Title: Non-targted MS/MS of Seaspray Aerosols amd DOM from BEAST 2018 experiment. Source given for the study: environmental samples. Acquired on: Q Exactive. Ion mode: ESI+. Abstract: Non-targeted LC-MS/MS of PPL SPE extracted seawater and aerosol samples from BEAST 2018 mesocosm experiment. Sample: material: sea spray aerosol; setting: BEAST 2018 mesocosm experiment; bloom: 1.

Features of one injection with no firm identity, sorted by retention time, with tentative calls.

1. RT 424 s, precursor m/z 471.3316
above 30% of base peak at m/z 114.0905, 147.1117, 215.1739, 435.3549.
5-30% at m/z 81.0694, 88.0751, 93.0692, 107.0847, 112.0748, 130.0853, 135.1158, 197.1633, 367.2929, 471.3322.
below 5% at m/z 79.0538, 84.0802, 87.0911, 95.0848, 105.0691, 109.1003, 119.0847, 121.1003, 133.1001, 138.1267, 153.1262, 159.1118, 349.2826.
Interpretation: Precursor loses HCl to 435.3549. Low-mass fragments fit 147.1117 C6H15N2O2+, 135.1158 C10H15+, 130.0853 C6H12NO2+, 114.0905 C6H12NO+, 112.0748 C6H10NO+, 107.0847 C8H11+, 93.0692 C7H9+, 88.0751 C4H10NO+, 81.0694 C6H9+. No formula scored well. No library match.

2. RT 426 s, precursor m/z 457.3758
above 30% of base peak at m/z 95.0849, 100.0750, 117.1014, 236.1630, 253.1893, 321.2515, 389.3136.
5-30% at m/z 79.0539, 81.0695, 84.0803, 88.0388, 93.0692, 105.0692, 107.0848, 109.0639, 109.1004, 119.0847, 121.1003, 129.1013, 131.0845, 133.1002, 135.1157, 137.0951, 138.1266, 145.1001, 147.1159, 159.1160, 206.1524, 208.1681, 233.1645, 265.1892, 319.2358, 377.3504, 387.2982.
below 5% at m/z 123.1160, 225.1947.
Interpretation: Precursor loses C5H8 to 389.3136. Ranked ion formulas (unconfirmed): C29H49N2O2+ (100% of fragment height). If right, neutral C29H48N2O2, [M+H]+. Assuming C29H49N2O2+: main product ions: 389.3136 C24H41N2O2+, 387.2982 C24H39N2O2+, 377.3504 C24H45N2O+, 321.2515 C19H33N2O2+, 319.2358 C19H31N2O2+, 265.1892 C15H25N2O2+, 253.1893 C14H25N2O2+, 236.1630 C14H22NO2+, 225.1947 C13H25N2O+, 208.1681 C13H22NO+, 206.1524 C13H20NO+, 159.1160 C12H15+, 147.1159 C11H15+, 145.1001 C11H13+, 138.1266 C9H16N+, 137.0951 C9H13O+, 135.1157 C10H15+, 133.1002 C10H13+, 131.0845 C10H11+, 129.1013 C6H13N2O+, 123.1160 C9H15+, 121.1003 C9H13+, 119.0847 C9H11+, 117.1014 C5H13N2O+, 109.1004 C8H13+, 109.0639 C7H9O+, 107.0848 C8H11+, 105.0692 C8H9+, 100.0750 C5H10NO+, 95.0849 C7H11+, 93.0692 C7H9+, 88.0388 C3H6NO2+, 84.0803 C5H10N+, 81.0695 C6H9+, 79.0539 C6H7+. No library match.

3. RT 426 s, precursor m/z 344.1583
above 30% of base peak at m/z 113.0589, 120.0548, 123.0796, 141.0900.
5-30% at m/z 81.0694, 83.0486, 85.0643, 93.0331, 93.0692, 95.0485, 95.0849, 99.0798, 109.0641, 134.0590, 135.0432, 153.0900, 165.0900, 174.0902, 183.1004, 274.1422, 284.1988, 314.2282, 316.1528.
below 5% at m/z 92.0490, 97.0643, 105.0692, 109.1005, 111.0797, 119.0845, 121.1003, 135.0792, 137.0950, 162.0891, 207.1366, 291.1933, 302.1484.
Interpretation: Ranked ion formulas (unconfirmed): C18H22N3O4+ (97% of fragment height). If right, neutral C18H21N3O4, [M+H]+. Assuming C18H22N3O4+: assigned ions: 302.1484 C16H20N3O3+, 274.1422 C16H20NO3+, 207.1366 C13H19O2+, 183.1004 C10H15O3+, 174.0902 C11H12NO+, 165.0900 C10H13O2+, 153.0900 C9H13O2+, 141.0900 C8H13O2+, 135.0432 C8H7O2+, 134.0590 C8H8NO+, 123.0796 C8H11O+, 121.1003 C9H13+, 120.0548 C6H6N3+, 119.0845 C9H11+, 113.0589 C6H9O2+, 111.0797 C7H11O+, 109.1005 C8H13+, 109.0641 C7H9O+, 105.0692 C8H9+, 99.0798 C6H11O+, 95.0849 C7H11+, 95.0485 C6H7O+, 93.0692 C7H9+, 93.0331 C6H5O+, 92.0490 C6H6N+, 85.0643 C5H9O+, 83.0486 C5H7O+, 81.0694 C6H9+. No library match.

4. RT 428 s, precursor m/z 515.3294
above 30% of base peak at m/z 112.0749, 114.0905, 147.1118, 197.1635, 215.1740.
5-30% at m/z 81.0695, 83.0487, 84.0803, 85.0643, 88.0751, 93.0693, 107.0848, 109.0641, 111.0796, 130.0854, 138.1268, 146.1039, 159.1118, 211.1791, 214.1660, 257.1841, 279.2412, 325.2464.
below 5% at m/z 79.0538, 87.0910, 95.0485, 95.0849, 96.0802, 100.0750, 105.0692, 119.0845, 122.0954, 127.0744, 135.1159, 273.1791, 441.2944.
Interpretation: Ranked ion formulas (unconfirmed): C26H47N2O8+ (100% of fragment height). Assuming C26H47N2O8+: fragment formulas: 325.2464 C18H33N2O3+, 279.2412 C17H31N2O+, 273.1791 C13H25N2O4+, 257.1841 C13H25N2O3+, 215.1740 C11H23N2O2+, 211.1791 C12H23N2O+, 197.1635 C11H21N2O+, 159.1118 C7H15N2O2+, 147.1118 C6H15N2O2+, 138.1268 C9H16N+, 130.0854 C6H12NO2+, 127.0744 C7H11O2+, 122.0954 C8H12N+, 119.0845 C9H11+, 114.0905 C6H12NO+, 112.0749 C6H10NO+, 111.0796 C7H11O+, 109.0641 C7H9O+, 107.0848 C8H11+, 105.0692 C8H9+, 100.0750 C5H10NO+, 95.0849 C7H11+, 95.0485 C6H7O+, 93.0693 C7H9+, 88.0751 C4H10NO+, 87.0910 C4H11N2+, 85.0643 C5H9O+, 84.0803 C5H10N+, 83.0487 C5H7O+, 81.0695 C6H9+, 79.0538 C6H7+. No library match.

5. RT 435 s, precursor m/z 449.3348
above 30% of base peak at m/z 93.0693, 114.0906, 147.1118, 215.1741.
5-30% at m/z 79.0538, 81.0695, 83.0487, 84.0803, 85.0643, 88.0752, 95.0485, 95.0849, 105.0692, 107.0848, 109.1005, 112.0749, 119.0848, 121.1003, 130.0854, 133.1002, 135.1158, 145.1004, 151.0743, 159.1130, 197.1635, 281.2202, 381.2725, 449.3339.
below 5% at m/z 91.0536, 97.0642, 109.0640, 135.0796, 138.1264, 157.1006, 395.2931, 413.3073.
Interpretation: C26H45N2O4+; most likely C26H44N2O4 as [M+H]+. No structure assigned. Confidence 0.77.
Fragment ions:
- 449.3339 precursor
- 381.2725 C21H37N2O4+
- 281.2202 C16H29N2O2+
- 215.1741 C11H23N2O2+
- 197.1635 C11H21N2O+
- 151.0743 C9H11O2+
- 147.1118 C6H15N2O2+
- 145.1004 C11H13+
- 138.1264 C9H16N+
- 135.1158 C10H15+
- 135.0796 C9H11O+
- 133.1002 C10H13+
- 130.0854 C6H12NO2+
- 121.1003 C9H13+
- 119.0848 C9H11+
- 114.0906 C6H12NO+
- 112.0749 C6H10NO+
- 109.1005 C8H13+
- 109.0640 C7H9O+
- 107.0848 C8H11+
- 105.0692 C8H9+
- 97.0642 C6H9O+
- 95.0849 C7H11+
- 95.0485 C6H7O+
- 93.0693 C7H9+
- 91.0536 C7H7+
- 88.0752 C4H10NO+
- 85.0643 C5H9O+
- 84.0803 C5H10N+
- 83.0487 C5H7O+
- 81.0695 C6H9+
- 79.0538 C6H7+

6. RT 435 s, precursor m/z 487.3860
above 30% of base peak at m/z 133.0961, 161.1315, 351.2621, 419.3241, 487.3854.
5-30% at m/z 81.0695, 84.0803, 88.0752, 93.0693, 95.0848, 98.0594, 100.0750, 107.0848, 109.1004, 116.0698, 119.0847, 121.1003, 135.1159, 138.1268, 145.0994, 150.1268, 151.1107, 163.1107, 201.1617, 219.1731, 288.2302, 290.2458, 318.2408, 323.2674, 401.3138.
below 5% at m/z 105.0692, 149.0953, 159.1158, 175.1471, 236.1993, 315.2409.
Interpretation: Best ion formula, uncertain: C30H51N2O3+. Confidence 0.79.
Fragment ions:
- 487.3854 precursor
- 419.3241 C25H43N2O3+
- 401.3138 C25H41N2O2+
- 351.2621 C20H35N2O3+
- 323.2674 C19H35N2O2+
- 318.2408 C20H32NO2+
- 315.2409 C20H31N2O+
- 290.2458 C19H32NO+
- 288.2302 C19H30NO+
- 236.1993 C15H26NO+
- 219.1731 C15H23O+
- 201.1617 C15H21+
- 163.1107 C11H15O+
- 161.1315 C12H17+
- 159.1158 C12H15+
- 151.1107 C10H15O+
- 150.1268 C10H16N+
- 145.0994 C11H13+
- 138.1268 C9H16N+
- 135.1159 C10H15+
- 133.0961 C5H13N2O2+
- 121.1003 C9H13+
- 119.0847 C9H11+
- 116.0698 C5H10NO2+
- 109.1004 C8H13+
- 107.0848 C8H11+
- 100.0750 C5H10NO+
- 98.0594 C5H8NO+
- 95.0848 C7H11+
- 93.0693 C7H9+
- 88.0752 C4H10NO+
- 84.0803 C5H10N+
- 81.0695 C6H9+

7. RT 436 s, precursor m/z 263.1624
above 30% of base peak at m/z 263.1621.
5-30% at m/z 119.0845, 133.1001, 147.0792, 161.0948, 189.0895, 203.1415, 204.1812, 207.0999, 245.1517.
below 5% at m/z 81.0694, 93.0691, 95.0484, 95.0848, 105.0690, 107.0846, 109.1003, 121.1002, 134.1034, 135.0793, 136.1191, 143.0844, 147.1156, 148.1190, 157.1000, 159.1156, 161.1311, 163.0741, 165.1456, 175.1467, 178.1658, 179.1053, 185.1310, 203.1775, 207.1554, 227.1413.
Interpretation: The ion is C16H23O3+. Confidence 1.00.
Fragment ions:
- 263.1621 precursor
- 245.1517 C16H21O2+
- 227.1413 C16H19O+
- 207.0999 C12H15O3+
- 203.1415 C14H19O+
- 189.0895 C12H13O2+
- 185.1310 C14H17+
- 179.1053 C11H15O2+
- 175.1467 C13H19+
- 163.0741 C10H11O2+
- 161.1311 C12H17+
- 161.0948 C11H13O+
- 159.1156 C12H15+
- 157.1000 C12H13+
- 147.1156 C11H15+
- 147.0792 C10H11O+
- 143.0844 C11H11+
- 135.0793 C9H11O+
- 133.1001 C10H13+
- 121.1002 C9H13+
- 119.0845 C9H11+
- 109.1003 C8H13+
- 107.0846 C8H11+
- 105.0690 C8H9+
- 95.0848 C7H11+
- 95.0484 C6H7O+
- 93.0691 C7H9+
- 81.0694 C6H9+

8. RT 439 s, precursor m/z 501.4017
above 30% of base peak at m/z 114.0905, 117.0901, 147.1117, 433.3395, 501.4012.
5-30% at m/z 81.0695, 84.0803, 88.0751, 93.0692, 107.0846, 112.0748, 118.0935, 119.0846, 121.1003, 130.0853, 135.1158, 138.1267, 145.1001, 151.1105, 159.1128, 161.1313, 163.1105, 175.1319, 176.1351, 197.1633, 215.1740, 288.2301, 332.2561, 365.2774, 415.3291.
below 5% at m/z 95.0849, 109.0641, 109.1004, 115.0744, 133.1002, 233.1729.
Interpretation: Best ion formula, uncertain: C31H53N2O3+. Confidence 0.78.
Fragment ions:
- 501.4012 precursor
- 433.3395 C26H45N2O3+
- 415.3291 C26H43N2O2+
- 365.2774 C21H37N2O3+
- 332.2561 C21H34NO2+
- 288.2301 C19H30NO+
- 215.1740 C11H23N2O2+
- 197.1633 C11H21N2O+
- 175.1319 C9H19O3+
- 163.1105 C11H15O+
- 161.1313 C12H17+
- 151.1105 C10H15O+
- 147.1117 C6H15N2O2+
- 145.1001 C11H13+
- 138.1267 C9H16N+
- 135.1158 C10H15+
- 130.0853 C6H12NO2+
- 121.1003 C9H13+
- 119.0846 C9H11+
- 117.0901 C6H13O2+
- 115.0744 C6H11O2+
- 114.0905 C6H12NO+
- 112.0748 C6H10NO+
- 107.0846 C8H11+
- 93.0692 C7H9+
- 88.0751 C4H10NO+
- 84.0803 C5H10N+
- 81.0695 C6H9+
